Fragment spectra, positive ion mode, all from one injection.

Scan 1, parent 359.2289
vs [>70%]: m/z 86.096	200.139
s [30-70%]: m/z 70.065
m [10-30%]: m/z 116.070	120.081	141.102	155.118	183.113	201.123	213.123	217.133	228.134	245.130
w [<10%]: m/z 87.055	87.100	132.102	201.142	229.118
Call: Tentatively Asn-Leu-Ile, CCC(C)C(NC(=O)C(CC(C)C)NC(=O)C(N)CC(N)=O)C(=O)O or a related isomer (C16H30N4O5, [M+H]+). Likely class: Polypeptides. tR 2.2 min.
Peak assignments: 70.065 C4H8N+; 86.096 C5H12N+; 87.055 C3H7N2O+; 116.070 C5H10NO2+; 120.081 C8H10N+; 132.102 C6H14NO2+; 141.102 C7H13N2O+; 155.118 C8H15N2O+; 183.113 C9H15N2O2+ (C7H16N2O3 lost); 200.139 C9H18N3O2+ (C7H13NO3 lost); 201.123 C9H17N2O3+ (C7H14N2O2 lost); 213.123 C10H17N2O3+ (C6H14N2O2 lost); 217.133 C13H17N2O+ (C3H14N2O4 lost); 228.134 C10H18N3O3+ (C6H13NO2 lost); 229.118 C10H17N2O4+ (C6H14N2O lost); 245.130 C14H17N2O2+ (C2H14N2O3 lost)

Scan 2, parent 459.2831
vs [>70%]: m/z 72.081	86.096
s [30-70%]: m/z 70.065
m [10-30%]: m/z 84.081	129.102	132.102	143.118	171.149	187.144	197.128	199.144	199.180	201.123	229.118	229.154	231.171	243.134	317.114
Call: Tentative composition C21H39N4O7+. tR 2.3 min.
Peak assignments: 70.065 C4H8N+; 72.081 C4H10N+; 84.081 C5H10N+; 86.096 C5H12N+; 129.102 C6H13N2O+; 132.102 C6H14NO2+; 143.118 C7H15N2O+; 171.149 C9H19N2O+; 187.144 C9H19N2O2+; 197.128 C10H17N2O2+; 199.144 C10H19N2O2+; 199.180 C11H23N2O+; 201.123 C9H17N2O3+; 229.118 C10H17N2O4+; 229.154 C11H21N2O3+; 231.171 C11H23N2O3+; 243.134 C11H19N2O4+

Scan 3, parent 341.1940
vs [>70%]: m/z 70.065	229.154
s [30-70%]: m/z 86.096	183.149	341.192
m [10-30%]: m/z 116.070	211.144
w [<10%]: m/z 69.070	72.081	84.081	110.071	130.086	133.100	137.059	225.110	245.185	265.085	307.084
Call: Fragments with one fitting formula: 116.070 C5H10NO2+, 86.096 C5H12N+, 84.081 C5H10N+, 72.081 C4H10N+, 70.065 C4H8N+. Often a marker: 86.096 (leucine or isoleucine immonium), 70.065 (proline immonium); isomers are possible. tR 2.3 min.

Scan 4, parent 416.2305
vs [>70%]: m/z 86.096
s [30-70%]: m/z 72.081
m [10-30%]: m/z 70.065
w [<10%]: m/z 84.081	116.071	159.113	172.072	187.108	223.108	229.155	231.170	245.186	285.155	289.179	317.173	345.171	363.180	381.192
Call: Tentative composition C20H34NO8+. A better scan would help confirm this. tR 2.2 min.
Peak assignments: 285.155 C11H25O8+ (C9H9N lost); 289.179 C18H25O3+ (C2H9NO5 lost); 317.173 C19H25O4+ (CH9NO4 lost); 345.171 C20H25O5+ (H9NO3 lost); 363.180 C20H27O6+ (2 H2O + NH3 lost); 381.192 C20H29O7+ (H2O + NH3 lost)

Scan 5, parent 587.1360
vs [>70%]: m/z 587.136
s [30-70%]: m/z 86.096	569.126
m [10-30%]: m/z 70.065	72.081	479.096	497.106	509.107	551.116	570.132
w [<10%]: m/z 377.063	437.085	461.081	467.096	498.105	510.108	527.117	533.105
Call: Mass differences fit H2O to 569.126, 2 H2O to 551.116, 3 H2O to 533.105, C2H4O2 to 527.117. Fragments with one fitting formula: 86.096 C5H12N+, 72.081 C4H10N+, 70.065 C4H8N+. Often a marker: 86.096 (leucine or isoleucine immonium), 70.065 (proline immonium); isomers are possible. tR 2.2 min.

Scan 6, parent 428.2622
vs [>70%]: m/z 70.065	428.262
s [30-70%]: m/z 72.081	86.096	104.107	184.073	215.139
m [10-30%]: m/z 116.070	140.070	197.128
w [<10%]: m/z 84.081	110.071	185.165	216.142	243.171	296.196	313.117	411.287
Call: Fragments with one fitting formula: 116.070 C5H10NO2+, 104.107 C5H14NO+, 86.096 C5H12N+, 84.081 C5H10N+, 72.081 C4H10N+, 70.065 C4H8N+. Often a marker: 104.107 (choline), 70.065 (proline immonium); isomers are possible. tR 2.2 min.

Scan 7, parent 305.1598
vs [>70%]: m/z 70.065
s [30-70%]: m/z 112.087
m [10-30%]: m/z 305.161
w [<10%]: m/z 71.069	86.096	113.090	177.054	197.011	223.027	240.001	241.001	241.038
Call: Tentative composition C15H21N4O3+. tR 2.3 min.
Peak assignments: 70.065 C4H8N+; 112.087 C5H10N3+ (C10H11NO3 lost); 305.161 precursor
Structure candidates for C15H20N4O3 [M+H]+, most likely first: COc1cc(C=CC(=O)NC2CCCN2C(=N)N)ccc1O (in silico) (13%); other (87%)

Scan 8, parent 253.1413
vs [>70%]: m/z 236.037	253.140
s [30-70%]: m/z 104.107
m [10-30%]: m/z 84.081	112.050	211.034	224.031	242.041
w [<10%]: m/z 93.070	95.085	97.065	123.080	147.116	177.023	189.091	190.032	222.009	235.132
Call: Fragments with one fitting formula: 104.107 C5H14NO+, 95.085 C7H11+, 84.081 C5H10N+. Often a marker: 104.107 (choline), 84.081 (lysine or pipecolate immonium); isomers are possible. tR 2.2 min.

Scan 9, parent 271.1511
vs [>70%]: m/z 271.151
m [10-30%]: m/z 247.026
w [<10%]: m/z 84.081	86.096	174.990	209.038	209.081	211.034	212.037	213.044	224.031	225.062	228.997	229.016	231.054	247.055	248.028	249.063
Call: Fragments with one fitting formula: 86.096 C5H12N+, 84.081 C5H10N+. tR 2.3 min.

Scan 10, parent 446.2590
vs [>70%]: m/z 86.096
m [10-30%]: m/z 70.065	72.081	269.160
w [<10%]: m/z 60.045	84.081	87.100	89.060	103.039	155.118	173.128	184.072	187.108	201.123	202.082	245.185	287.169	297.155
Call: Ion C19H36N5O7+, likely [M+H]+ of C19H35N5O7; structure open. Likely class: Polypeptides. tR 2.2 min.
Peak assignments: 60.045 C2H6NO+; 70.065 C4H8N+; 72.081 C4H10N+; 84.081 C5H10N+; 86.096 C5H12N+; 89.060 C4H9O2+; 103.039 C4H7O3+; 155.118 C8H15N2O+; 173.128 C8H17N2O2+; 184.072 C7H10N3O3+; 187.108 C8H15N2O3+; 201.123 C9H17N2O3+; 202.082 C7H12N3O4+; 245.185 C12H25N2O3+; 287.169 C12H23N4O4+ (C7H13NO3 lost); 297.155 C13H21N4O4+ (C6H15NO3 lost)

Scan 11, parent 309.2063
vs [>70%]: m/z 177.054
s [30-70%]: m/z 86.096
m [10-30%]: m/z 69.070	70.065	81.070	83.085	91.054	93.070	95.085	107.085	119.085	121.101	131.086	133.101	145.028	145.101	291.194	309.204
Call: Fragments with one fitting formula: 145.101 C11H13+, 133.101 C10H13+, 131.086 C10H11+, 121.101 C9H13+, 119.085 C9H11+, 107.085 C8H11+, 95.085 C7H11+, 93.070 C7H9+, 91.054 C7H7+, 86.096 C5H12N+, 83.085 C6H11+, 81.070 C6H9+, 70.065 C4H8N+, 69.070 C5H9+. Often a marker: 86.096 (leucine or isoleucine immonium), 70.065 (proline immonium); isomers are possible. tR 2.3 min.

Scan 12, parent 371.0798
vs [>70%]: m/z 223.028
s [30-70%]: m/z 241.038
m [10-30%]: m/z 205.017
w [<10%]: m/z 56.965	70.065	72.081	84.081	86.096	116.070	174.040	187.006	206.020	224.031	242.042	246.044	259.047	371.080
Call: Reads as metal adduct ion. tR 2.3 min.

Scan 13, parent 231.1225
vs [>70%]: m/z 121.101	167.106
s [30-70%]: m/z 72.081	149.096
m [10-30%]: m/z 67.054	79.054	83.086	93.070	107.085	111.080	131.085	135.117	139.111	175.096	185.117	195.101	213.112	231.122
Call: Ion C11H19O5+, likely [M+H]+ of C11H18O5; structure open. tR 2.2 min.
Peak assignments: 67.054 C5H7+ (C6H12O5 lost); 79.054 C6H7+ (C5H12O5 lost); 83.086 C6H11+ (C5H8O5 lost); 93.070 C7H9+ (C4H10O5 lost); 107.085 C8H11+ (C3H8O5 lost); 111.080 C7H11O+ (C4H8O4 lost); 121.101 C9H13+ (C2H6O5 lost); 131.085 C10H11+ (CH8O5 lost); 135.117 C10H15+ (CH4O5 lost); 139.111 C9H15O+ (C2H4O4 lost); 149.096 C10H13O+ (CH6O4 lost); 167.106 C10H15O2+ (CH2O2 + H2O lost); 175.096 C8H15O4+ (C3H4O lost); 185.117 C10H17O3+ (CH2O2 lost); 195.101 C11H15O3+ (2 H2O lost); 213.112 C11H17O4+ (H2O lost); 231.122 precursor

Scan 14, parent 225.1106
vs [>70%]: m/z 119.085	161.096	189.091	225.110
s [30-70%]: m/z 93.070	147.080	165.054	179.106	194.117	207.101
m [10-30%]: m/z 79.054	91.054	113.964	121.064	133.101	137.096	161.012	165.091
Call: Mass differences fit 2 H2O to 189.091, CH2O2 to 179.106, CH2O2 + H2O to 161.096, C5H8O4 to 93.070. Formula candidates: C12H17O4+ (78% of fragment height). Top candidate: [M+H]+ of C12H16O4. If C12H17O4+: assigned ions: 207.101 C12H15O3+, 189.091 C12H13O2+, 179.106 C11H15O2+, 165.091 C10H13O2+, 165.054 C9H9O3+, 161.096 C11H13O+, 147.080 C10H11O+, 137.096 C9H13O+, 133.101 C10H13+, 121.064 C8H9O+, 119.085 C9H11+, 93.070 C7H9+, 91.054 C7H7+, 79.054 C6H7+. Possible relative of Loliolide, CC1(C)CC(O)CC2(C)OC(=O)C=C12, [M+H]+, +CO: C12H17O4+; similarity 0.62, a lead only. tR 2.3 min.

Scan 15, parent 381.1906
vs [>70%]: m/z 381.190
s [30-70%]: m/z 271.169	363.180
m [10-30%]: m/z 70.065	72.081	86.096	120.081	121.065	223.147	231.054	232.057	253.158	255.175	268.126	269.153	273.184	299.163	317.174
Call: Mass differences fit H2O to 363.180, CH2O2 + H2O to 317.174. Fragments with one fitting formula: 120.081 C8H10N+, 86.096 C5H12N+, 72.081 C4H10N+, 70.065 C4H8N+. Often a marker: 120.081 (phenylalanine immonium), 86.096 (leucine or isoleucine immonium), 70.065 (proline immonium); isomers are possible. tR 2.3 min.

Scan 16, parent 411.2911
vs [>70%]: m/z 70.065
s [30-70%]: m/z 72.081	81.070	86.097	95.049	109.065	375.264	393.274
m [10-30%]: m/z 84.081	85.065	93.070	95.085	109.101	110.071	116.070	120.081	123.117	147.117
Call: Fragments with one fitting formula: 147.117 C11H15+, 123.117 C9H15+, 120.081 C8H10N+, 116.070 C5H10NO2+, 109.101 C8H13+, 95.085 C7H11+, 93.070 C7H9+, 86.097 C5H12N+, 84.081 C5H10N+, 81.070 C6H9+, 72.081 C4H10N+, 70.065 C4H8N+. Often a marker: 120.081 (phenylalanine immonium), 86.097 (leucine or isoleucine immonium), 84.081 (lysine or pipecolate immonium); isomers are possible. tR 2.2 min.

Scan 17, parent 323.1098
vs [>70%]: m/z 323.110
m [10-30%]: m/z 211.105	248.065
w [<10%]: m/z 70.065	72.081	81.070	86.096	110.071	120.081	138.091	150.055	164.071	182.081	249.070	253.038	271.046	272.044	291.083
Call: Mass differences fit CH4O to 291.083. Fragments with one fitting formula: 120.081 C8H10N+, 86.096 C5H12N+, 81.070 C6H9+, 72.081 C4H10N+, 70.065 C4H8N+. Often a marker: 120.081 (phenylalanine immonium), 86.096 (leucine or isoleucine immonium), 70.065 (proline immonium); isomers are possible. tR 2.3 min.

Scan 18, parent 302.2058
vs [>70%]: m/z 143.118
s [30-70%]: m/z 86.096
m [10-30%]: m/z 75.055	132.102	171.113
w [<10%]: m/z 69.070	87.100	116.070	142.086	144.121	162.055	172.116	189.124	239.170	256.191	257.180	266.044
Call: Tentatively Gly-Leu-Ile, CCC(C)C(NC(=O)C(CC(C)C)NC(=O)CN)C(=O)O or a related isomer (C14H27N3O4, [M+H]+). tR 2.2 min.
Peak assignments: 75.055 C2H7N2O+; 86.096 C5H12N+; 132.102 C6H14NO2+ (C8H14N2O2 lost); 143.118 C7H15N2O+ (C7H13NO3 lost); 162.055 C9H8NO2+ (C5H20N2O2 lost); 171.113 C8H15N2O2+ (C6H13NO2 lost)
Structure candidates for C14H27N3O4 [M+H]+, most likely first: Gly-Ile-Ile, CCC(C)C(NC(=O)C(NC(=O)CN)C(C)CC)C(=O)O (17%); Gly-Leu-Ile, CCC(C)C(NC(=O)C(CC(C)C)NC(=O)CN)C(=O)O (5%); Gly-Ile-Leu, CCC(C)C(NC(=O)CN)C(=O)NC(CC(C)C)C(=O)O (4%); other (74%)

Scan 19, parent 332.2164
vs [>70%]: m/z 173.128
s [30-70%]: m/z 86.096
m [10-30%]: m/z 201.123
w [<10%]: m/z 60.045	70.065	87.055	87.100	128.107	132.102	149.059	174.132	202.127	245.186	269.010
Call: Tentatively Ser-Ile-Leu, CCC(C)C(NC(=O)C(N)CO)C(=O)NC(CC(C)C)C(=O)O or a related isomer (C15H29N3O5, [M+H]+). Likely class: Carboxylic acids and derivatives. tR 2.3 min.
Peak assignments: 60.045 C2H6NO+; 86.096 C5H12N+; 87.055 C3H7N2O+; 132.102 C6H14NO2+; 173.128 C8H17N2O2+ (C7H13NO3 lost); 201.123 C9H17N2O3+ (C6H13NO2 lost)
Structure candidates for C15H29N3O5 [M+H]+, most likely first: Ser-Ile-Ile, CCC(C)C(NC(=O)C(NC(=O)C(N)CO)C(C)CC)C(=O)O (16%); Ser-Ile-Leu, CCC(C)C(NC(=O)C(N)CO)C(=O)NC(CC(C)C)C(=O)O (10%); Ser-Leu-Leu, CC(C)CC(NC(=O)C(CC(C)C)NC(=O)C(N)CO)C(=O)O (4%); Ser-Leu-Ile, CCC(C)C(NC(=O)C(CC(C)C)NC(=O)C(N)CO)C(=O)O (4%); other (66%)

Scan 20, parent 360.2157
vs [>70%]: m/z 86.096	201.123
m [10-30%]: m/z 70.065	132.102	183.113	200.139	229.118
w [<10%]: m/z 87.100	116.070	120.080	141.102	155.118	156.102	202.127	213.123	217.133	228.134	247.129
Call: Tentatively Leu-Asp-Ile, CCC(C)C(NC(=O)C(CC(=O)O)NC(=O)C(N)CC(C)C)C(=O)O or a related isomer (C16H29N3O6, [M+H]+). tR 2.3 min.
Peak assignments: 70.065 C4H8N+; 86.096 C5H12N+; 116.070 C5H10NO2+; 120.080 C8H10N+; 132.102 C6H14NO2+; 141.102 C7H13N2O+; 155.118 C8H15N2O+; 156.102 C8H14NO2+; 183.113 C9H15N2O2+ (C7H15NO4 lost); 200.139 C9H18N3O2+ (C7H12O4 lost); 201.123 C9H17N2O3+ (C7H13NO3 lost); 213.123 C10H17N2O3+ (C6H13NO3 lost); 217.133 C13H17N2O+ (C3H13NO5 lost); 228.134 C10H18N3O3+ (C6H12O3 lost); 229.118 C10H17N2O4+ (C6H13NO2 lost); 247.129 C10H19N2O5+ (C6H11NO lost)
Structure candidates for C16H29N3O6 [M+H]+, most likely first: Ile-Asp-Ile, CCC(C)C(N)C(=O)NC(CC(=O)O)C(=O)NC(C(=O)O)C(C)CC (13%); Leu-Asp-Ile, CCC(C)C(NC(=O)C(CC(=O)O)NC(=O)C(N)CC(C)C)C(=O)O (8%); Ile-Asp-Leu, CCC(C)C(N)C(=O)NC(CC(=O)O)C(=O)NC(CC(C)C)C(=O)O (6%); Leu-Asp-Leu, CC(C)CC(N)C(=O)NC(CC(=O)O)C(=O)NC(CC(C)C)C(=O)O (6%); other (67%)

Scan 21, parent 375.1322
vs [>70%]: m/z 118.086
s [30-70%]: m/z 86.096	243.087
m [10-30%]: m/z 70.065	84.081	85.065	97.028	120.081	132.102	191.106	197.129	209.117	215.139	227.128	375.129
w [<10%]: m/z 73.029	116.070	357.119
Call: Tentative composition C17H19N4O6+. tR 2.2 min.
Peak assignments: 70.065 C4H8N+; 73.029 C3H5O2+; 84.081 C5H10N+; 85.065 C5H9O+; 86.096 C5H12N+; 97.028 C5H5O2+; 116.070 C5H10NO2+; 118.086 C5H12NO2+; 120.081 C8H10N+; 191.106 C12H15O2+ (C5H4N4O4 lost); 243.087 C12H11N4O2+ (C5H8O4 lost); 357.119 C17H17N4O5+ (H2O lost); 375.129 precursor
Structure candidates for C17H18N4O6 [M+H]+, most likely first: Vitamin B2 aldehyde, Cc1cc2nc3c(=O)[nH]c(=O)nc-3n(CC(O)C(O)C(O)C=O)c2cc1C (41%); Cc1cc2nc3c(=O)[nH]c(=O)nc-3n(CC3OC(O)C(O)C3O)c2cc1C (11%); Cc1cc2nc3c(=O)[nH]c(=O)nc-3n(C3OCC(O)C(O)C3O)c2cc1C (6%); other (42%)

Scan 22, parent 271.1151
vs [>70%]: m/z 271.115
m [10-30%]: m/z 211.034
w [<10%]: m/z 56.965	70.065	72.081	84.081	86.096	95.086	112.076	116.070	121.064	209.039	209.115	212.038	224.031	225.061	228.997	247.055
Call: Fragments with one fitting formula: 95.086 C7H11+, 86.096 C5H12N+, 84.081 C5H10N+, 72.081 C4H10N+, 70.065 C4H8N+. tR 2.2 min.

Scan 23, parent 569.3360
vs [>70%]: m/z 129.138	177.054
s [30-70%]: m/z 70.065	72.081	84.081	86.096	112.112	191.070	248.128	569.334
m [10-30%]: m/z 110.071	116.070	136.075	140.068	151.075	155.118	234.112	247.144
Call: Ion C31H45N4O6+, likely [M+H]+ of C31H44N4O6; structure open. A better scan would help confirm this. tR 2.2 min.
Peak assignments: 70.065 C4H8N+; 72.081 C4H10N+; 84.081 C5H10N+; 86.096 C5H12N+; 110.071 C5H8N3+; 112.112 C7H14N+; 116.070 C5H10NO2+; 129.138 C7H17N2+; 136.075 C8H10NO+; 151.075 C9H11O2+; 155.118 C8H15N2O+; 177.054 C10H9O3+; 191.070 C11H11O3+; 234.112 C13H16NO3+; 247.144 C14H19N2O2+; 248.128 C14H18NO3+; 569.334 precursor

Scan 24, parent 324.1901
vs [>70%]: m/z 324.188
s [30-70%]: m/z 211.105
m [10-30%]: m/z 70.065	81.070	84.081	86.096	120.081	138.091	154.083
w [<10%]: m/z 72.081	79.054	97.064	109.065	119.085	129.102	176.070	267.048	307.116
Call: Tentative composition C14H27N3NaO4+. A better scan would help confirm this. tR 2.2 min.
Peak assignments: 70.065 C4H8N+; 72.081 C4H10N+; 79.054 C6H7+; 81.070 C6H9+; 84.081 C5H10N+; 86.096 C5H12N+; 97.064 C6H9O+; 109.065 C7H9O+; 119.085 C9H11+; 120.081 C8H10N+; 129.102 C6H13N2O+ (C8H14NNaO3 lost); 138.091 C8H12NO+ (C6H15N2NaO3 lost); 154.083 C6H13NNaO2+ (C8H14N2O2 lost); 176.070 C10H10NO2+ (C4H17N2NaO2 lost); 211.105 C8H16N2NaO3+ (C6H11NO lost); 324.188 precursor

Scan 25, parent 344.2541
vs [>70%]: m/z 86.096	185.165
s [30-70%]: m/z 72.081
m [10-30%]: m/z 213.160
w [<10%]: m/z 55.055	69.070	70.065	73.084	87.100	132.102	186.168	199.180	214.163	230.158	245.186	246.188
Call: Tentatively Val-Leu-Ile, CCC(C)C(NC(=O)C(CC(C)C)NC(=O)C(N)C(C)C)C(=O)O or a related isomer (C17H33N3O4, [M+H]+). Likely class: Polypeptides. tR 2.3 min.
Peak assignments: 72.081 C4H10N+; 86.096 C5H12N+; 185.165 C10H21N2O+ (C7H13NO3 lost); 213.160 C11H21N2O2+ (C6H13NO2 lost); 245.186 C12H25N2O3+ (C5H9NO lost)
Structure candidates for C17H33N3O4 [M+H]+, most likely first: Val-Ile-Ile, CCC(C)C(NC(=O)C(NC(=O)C(N)C(C)C)C(C)CC)C(=O)O (6%); Val-Ile-Leu, CCC(C)C(NC(=O)C(N)C(C)C)C(=O)NC(CC(C)C)C(=O)O (4%); Val-Leu-Ile, CCC(C)C(NC(=O)C(CC(C)C)NC(=O)C(N)C(C)C)C(=O)O (3%); other (87%)

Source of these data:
Sample origin: Mus musculus
Instrument: Q Exactive
Sample metadata: method: C18 UHPLC, Q Exactive, positive mode; material: feces; strain: C57BL/6N
Dataset: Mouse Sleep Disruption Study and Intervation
